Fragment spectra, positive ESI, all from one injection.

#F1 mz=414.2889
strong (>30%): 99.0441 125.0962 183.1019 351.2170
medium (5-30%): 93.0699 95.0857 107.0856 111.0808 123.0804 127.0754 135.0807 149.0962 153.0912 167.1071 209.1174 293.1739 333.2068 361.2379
Low-mass fragments fit 111.0808 C7H11O+, 107.0856 C8H11+, 95.0857 C7H11+, 93.0699 C7H9+. RT = 216 s

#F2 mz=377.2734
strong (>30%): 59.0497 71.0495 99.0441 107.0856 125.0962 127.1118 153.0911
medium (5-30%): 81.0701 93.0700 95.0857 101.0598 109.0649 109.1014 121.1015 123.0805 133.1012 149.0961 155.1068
Tentative formulas, best first: C20H41O4S+ (100% of fragment height). Low-mass fragments fit 109.1014 C8H13+, 107.0856 C8H11+, 95.0857 C7H11+, 93.0700 C7H9+, 81.0701 C6H9+, 71.0495 C4H7O+, 59.0497 C3H7O+. RT = 221 s

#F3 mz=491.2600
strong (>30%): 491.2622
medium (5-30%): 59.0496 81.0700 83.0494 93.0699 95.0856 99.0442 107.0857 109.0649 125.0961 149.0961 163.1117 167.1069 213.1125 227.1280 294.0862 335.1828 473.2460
Ion C25H40NaO8+, likely [M+Na]+ of C25H40O8; structure open. A better scan would help confirm this. RT = 218 s.
Fragment ions: 491.2622: precursor | 335.1828: C17H28NaO5+ | 227.1280: C12H19O4+ | 213.1125: C11H17O4+ | 167.1069: C10H15O2+ | 163.1117: C11H15O+ | 149.0961: C10H13O+ | 109.0649: C7H9O+ | 107.0857: C8H11+ | 99.0442: C5H7O2+ | 95.0856: C7H11+ | 93.0699: C7H9+ | 83.0494: C5H7O+ | 81.0700: C6H9+ | 59.0496: C3H7O+

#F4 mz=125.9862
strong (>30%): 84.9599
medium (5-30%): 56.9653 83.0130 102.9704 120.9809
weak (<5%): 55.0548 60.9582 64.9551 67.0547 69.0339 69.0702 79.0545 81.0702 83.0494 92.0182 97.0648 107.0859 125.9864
Likely calcium adduct ion: CaC3H4NO2+. RT = 220 s

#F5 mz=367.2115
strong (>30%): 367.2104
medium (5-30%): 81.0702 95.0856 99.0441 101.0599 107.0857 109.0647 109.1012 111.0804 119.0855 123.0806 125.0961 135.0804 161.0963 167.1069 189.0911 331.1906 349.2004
Composition C20H31O6+; not identified further. A better scan would help confirm this. RT = 220 s.
Fragment ions: 367.2104: precursor | 349.2004: C20H29O5+ loss of H2O | 331.1906: C20H27O4+ loss of 2 H2O | 189.0911: C12H13O2+ | 167.1069: C10H15O2+ | 161.0963: C11H13O+ | 135.0804: C9H11O+ | 119.0855: C9H11+ | 111.0804: C7H11O+ | 109.1012: C8H13+ | 109.0647: C7H9O+ | 107.0857: C8H11+ | 101.0599: C5H9O2+ | 99.0441: C5H7O2+ | 95.0856: C7H11+ | 81.0702: C6H9+

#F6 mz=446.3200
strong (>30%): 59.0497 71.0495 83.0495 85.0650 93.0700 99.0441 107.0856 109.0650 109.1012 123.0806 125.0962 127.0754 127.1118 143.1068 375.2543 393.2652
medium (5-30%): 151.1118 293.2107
Low-mass fragments fit 109.1012 C8H13+, 107.0856 C8H11+, 93.0700 C7H9+, 83.0495 C5H7O+, 71.0495 C4H7O+, 59.0497 C3H7O+. RT = 219 s

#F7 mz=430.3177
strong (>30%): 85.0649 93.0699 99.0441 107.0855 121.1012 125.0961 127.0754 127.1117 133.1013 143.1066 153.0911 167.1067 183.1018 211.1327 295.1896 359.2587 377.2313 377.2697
Ion C23H44NO6+, likely [M+NH4]+ of C23H40O6; structure open. RT = 218 s.
Fragment ions: 377.2697: C23H37O4+ loss of 2 H2O + NH3 | 359.2587: C23H35O3+ loss of H9NO3 | 211.1327: C12H19O3+ | 183.1018: C10H15O3+ | 167.1067: C10H15O2+ | 153.0911: C9H13O2+ | 143.1066: C8H15O2+ | 127.1117: C8H15O+ | 127.0754: C7H11O2+ | 107.0855: C8H11+ | 99.0441: C5H7O2+ | 93.0699: C7H9+ | 85.0649: C5H9O+

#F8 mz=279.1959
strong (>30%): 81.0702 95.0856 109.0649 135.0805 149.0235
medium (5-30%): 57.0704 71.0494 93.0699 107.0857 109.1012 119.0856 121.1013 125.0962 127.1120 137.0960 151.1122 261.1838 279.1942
Composition C17H27O3+; not identified further. RT = 221 s.
Fragment ions: 279.1942: precursor | 261.1838: C17H25O2+ loss of H2O | 151.1122: C10H15O+ | 137.0960: C9H13O+ | 135.0805: C9H11O+ | 127.1120: C8H15O+ | 119.0856: C9H11+ | 109.1012: C8H13+ | 109.0649: C7H9O+ | 107.0857: C8H11+ | 95.0856: C7H11+ | 93.0699: C7H9+ | 81.0702: C6H9+ | 71.0494: C4H7O+ | 57.0704: C4H9+

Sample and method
Sample origin: Homo sapiens
Mass spectrometer: Q Exactive
Method: C18 positive ESI, Q Exactive
Clinical group: healthy
Material: vagina
Extract: ethanol-water (9:1)
Dataset: Amerindians UrbanizationGradient
